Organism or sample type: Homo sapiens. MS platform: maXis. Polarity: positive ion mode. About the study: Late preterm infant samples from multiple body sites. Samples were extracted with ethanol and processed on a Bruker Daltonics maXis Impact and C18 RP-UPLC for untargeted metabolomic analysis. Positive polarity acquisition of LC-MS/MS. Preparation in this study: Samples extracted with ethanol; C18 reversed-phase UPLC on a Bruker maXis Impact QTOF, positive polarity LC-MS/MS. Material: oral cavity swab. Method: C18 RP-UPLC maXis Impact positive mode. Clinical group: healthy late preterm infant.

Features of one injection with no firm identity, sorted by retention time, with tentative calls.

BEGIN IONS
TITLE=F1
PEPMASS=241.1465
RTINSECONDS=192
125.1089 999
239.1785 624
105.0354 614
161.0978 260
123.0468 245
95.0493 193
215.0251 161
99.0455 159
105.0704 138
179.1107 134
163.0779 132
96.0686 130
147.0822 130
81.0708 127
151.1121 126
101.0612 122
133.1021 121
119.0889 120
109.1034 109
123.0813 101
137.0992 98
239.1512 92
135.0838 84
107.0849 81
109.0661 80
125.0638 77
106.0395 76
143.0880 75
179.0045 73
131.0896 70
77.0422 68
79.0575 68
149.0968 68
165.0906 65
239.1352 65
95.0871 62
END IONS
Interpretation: Neutral losses: C5H8O4 to 109.1034. Fragments with one fitting formula: 133.1021 C10H13+, 125.1089 C7H13N2+, 109.0661 C7H9O+, 105.0704 C8H9+, 101.0612 C5H9O2+, 99.0455 C5H7O2+, 95.0871 C7H11+, 81.0708 C6H9+.

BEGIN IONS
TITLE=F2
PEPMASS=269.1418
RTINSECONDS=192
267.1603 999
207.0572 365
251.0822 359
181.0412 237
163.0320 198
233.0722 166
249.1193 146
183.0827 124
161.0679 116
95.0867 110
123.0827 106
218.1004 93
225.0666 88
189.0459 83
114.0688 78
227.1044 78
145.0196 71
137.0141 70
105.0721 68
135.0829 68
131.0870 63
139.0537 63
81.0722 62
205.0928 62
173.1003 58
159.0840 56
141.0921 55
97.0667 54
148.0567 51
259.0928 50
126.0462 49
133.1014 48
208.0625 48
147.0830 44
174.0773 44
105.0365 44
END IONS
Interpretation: C14H21O5+; most likely C14H20O5 as [M+H]+. No structure assigned. Some main peaks are unassigned, so the spectrum may be mixed.

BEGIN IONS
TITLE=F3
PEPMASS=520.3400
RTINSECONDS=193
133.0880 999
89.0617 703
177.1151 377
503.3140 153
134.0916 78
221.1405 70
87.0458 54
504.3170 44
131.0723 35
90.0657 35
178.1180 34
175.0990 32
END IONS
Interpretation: Neutral losses: NH3 to 503.3140. Fragments with one fitting formula: 87.0458 C4H7O2+.

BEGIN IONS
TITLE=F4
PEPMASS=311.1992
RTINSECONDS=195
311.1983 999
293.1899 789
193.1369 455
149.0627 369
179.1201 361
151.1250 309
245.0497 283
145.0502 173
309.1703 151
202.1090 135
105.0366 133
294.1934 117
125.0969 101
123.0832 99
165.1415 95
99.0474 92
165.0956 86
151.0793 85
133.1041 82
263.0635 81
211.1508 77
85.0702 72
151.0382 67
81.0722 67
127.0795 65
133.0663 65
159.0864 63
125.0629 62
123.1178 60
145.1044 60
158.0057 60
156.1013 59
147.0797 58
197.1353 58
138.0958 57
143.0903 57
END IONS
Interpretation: Ion formula C16H27N2O4+; adduct and structure open. This scan alone may not settle the call.

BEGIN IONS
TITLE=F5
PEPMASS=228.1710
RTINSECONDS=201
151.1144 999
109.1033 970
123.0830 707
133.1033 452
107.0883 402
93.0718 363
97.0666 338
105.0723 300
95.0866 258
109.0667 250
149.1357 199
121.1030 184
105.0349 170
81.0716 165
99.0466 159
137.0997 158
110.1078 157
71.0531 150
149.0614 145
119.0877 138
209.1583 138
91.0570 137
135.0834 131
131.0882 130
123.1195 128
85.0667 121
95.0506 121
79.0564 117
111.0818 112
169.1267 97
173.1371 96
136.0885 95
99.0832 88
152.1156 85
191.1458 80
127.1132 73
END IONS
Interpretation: Fragments with one fitting formula: 127.1132 C8H15O+, 121.1030 C9H13+, 111.0818 C7H11O+, 95.0866 C7H11+, 95.0506 C6H7O+, 81.0716 C6H9+.

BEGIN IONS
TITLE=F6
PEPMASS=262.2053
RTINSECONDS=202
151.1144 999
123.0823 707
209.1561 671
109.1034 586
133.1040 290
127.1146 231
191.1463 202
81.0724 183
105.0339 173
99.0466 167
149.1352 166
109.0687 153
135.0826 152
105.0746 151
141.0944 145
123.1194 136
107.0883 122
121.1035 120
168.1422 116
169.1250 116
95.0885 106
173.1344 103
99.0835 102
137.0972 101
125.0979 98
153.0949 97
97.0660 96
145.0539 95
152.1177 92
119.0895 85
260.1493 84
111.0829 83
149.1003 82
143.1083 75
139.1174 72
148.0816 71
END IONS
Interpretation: Fragments with one fitting formula: 143.1083 C8H15O2+.

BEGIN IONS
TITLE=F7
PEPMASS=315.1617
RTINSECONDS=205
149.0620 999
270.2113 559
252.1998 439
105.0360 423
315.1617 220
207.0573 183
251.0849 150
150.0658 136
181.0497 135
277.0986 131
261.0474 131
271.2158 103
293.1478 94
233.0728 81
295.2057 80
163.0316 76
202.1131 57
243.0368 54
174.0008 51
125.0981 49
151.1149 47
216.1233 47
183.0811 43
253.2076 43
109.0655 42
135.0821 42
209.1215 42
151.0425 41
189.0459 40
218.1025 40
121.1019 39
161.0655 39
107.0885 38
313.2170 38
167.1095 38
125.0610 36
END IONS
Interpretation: Tentative composition C19H23O4+. This scan alone may not settle the call. Some main peaks are unassigned, so the spectrum may be mixed.

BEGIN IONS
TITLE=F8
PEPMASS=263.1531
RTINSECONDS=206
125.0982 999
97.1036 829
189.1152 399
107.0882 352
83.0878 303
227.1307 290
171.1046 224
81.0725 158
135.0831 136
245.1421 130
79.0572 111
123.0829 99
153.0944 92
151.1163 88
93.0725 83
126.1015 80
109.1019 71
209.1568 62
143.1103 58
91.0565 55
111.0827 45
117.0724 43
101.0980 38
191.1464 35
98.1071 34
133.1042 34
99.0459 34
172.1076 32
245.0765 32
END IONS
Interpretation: Neutral losses: H2O to 245.1421, 2 H2O to 227.1307. Fragments with one fitting formula: 109.1019 C8H13+.

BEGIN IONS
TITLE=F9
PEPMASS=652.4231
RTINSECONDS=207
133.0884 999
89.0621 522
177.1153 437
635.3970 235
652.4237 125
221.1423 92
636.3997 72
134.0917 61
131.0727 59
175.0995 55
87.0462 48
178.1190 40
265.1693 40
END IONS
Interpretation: Tentative composition C32H62NO12+. The call may need more than this one scan.

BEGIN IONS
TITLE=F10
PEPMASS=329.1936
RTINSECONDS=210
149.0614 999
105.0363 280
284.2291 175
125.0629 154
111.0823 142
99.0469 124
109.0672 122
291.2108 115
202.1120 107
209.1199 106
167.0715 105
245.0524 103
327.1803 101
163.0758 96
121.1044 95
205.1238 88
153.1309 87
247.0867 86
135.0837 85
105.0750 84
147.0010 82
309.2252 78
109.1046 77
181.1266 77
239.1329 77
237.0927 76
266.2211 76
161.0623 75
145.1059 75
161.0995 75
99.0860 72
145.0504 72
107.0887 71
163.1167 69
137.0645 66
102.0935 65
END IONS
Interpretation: Tentative composition C17H29O6+. The call may need more than this one scan. Some main peaks are unassigned, so the spectrum may be mixed.

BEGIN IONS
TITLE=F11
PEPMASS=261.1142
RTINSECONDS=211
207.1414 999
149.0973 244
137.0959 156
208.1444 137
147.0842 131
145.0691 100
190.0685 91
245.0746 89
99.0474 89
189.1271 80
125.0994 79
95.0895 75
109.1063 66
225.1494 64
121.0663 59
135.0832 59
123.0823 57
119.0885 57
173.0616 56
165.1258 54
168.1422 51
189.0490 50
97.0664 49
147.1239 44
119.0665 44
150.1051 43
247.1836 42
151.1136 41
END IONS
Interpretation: Tentative composition C15H17O4+. This scan alone may not settle the call. Some main peaks are unassigned, so the spectrum may be mixed.

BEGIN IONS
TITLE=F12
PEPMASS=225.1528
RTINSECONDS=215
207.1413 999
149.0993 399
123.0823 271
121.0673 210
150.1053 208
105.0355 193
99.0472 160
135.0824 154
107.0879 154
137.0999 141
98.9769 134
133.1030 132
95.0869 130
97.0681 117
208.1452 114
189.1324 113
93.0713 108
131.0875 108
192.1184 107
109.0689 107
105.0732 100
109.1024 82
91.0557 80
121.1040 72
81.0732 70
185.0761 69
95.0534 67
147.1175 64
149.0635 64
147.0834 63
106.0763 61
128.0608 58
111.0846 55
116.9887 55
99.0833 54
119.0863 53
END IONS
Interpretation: Neutral losses: H2O to 207.1413, 2 H2O to 189.1324.

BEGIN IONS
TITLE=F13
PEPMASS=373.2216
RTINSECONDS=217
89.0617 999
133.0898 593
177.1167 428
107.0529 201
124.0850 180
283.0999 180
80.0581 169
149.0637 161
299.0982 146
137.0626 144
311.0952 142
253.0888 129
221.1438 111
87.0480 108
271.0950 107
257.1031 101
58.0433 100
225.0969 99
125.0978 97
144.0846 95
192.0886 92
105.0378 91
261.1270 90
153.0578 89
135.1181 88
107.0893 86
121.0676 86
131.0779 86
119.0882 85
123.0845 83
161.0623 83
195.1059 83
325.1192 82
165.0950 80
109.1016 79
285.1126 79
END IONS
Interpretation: Ion formula C19H33O7+; adduct and structure open. This scan alone may not settle the call. Some main peaks are unassigned, so the spectrum may be mixed.

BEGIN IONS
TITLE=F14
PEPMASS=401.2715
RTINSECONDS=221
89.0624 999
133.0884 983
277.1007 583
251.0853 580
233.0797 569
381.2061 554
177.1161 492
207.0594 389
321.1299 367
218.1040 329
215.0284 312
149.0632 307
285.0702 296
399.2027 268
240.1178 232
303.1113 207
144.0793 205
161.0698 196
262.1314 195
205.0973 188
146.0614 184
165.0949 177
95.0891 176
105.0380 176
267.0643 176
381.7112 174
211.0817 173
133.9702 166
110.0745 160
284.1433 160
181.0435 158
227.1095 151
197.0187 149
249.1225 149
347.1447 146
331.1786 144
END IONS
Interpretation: Tentative composition C25H37O4+. This scan alone may not settle the call. Some main peaks are unassigned, so the spectrum may be mixed.

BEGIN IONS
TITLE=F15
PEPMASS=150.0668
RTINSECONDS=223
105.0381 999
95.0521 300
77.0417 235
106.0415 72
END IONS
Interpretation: C7H8N3O+; most likely C7H7N3O as [M+H]+. No structure assigned. Some main peaks are unassigned, so the spectrum may be mixed.

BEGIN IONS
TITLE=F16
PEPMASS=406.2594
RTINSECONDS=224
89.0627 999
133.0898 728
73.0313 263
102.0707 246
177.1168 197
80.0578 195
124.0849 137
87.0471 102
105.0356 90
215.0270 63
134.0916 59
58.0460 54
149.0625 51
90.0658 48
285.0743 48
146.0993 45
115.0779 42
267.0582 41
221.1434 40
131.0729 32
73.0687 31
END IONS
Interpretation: Ion formula C23H36NO5+; adduct and structure open. This scan alone may not settle the call. Some main peaks are unassigned, so the spectrum may be mixed.
